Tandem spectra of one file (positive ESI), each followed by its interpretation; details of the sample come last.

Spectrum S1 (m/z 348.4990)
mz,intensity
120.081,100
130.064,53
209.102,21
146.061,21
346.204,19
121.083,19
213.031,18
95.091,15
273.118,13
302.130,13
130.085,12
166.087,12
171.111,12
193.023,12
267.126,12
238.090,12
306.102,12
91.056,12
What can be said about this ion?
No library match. Formula: undetermined. Small ions: 130.064 C9H8N+, 120.081 C8H10N+. Possible markers: 130.064 (indole methylene), 120.081 (phenylalanine immonium). Elutes at 3.9 min.

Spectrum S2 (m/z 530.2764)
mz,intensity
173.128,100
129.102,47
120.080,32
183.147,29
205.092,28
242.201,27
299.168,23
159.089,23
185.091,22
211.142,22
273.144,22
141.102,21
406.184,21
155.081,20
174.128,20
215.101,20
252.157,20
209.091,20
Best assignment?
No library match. Formula: undetermined. Small ions: 174.128 C12H16N+, 120.080 C8H10N+. Possible markers: 120.080 (phenylalanine immonium). Elutes at 4.0 min.

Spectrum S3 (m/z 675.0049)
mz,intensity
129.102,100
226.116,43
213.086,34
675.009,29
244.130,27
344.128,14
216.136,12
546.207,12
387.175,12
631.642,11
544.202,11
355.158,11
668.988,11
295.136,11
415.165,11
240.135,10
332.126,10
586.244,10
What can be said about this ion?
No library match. Formula: undetermined. Elutes at 4.2 min.

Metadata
Instrument: maXis
Preparation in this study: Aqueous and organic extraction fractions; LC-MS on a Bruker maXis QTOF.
Run type: pooled QC
Study: Mouse dataset
Accession: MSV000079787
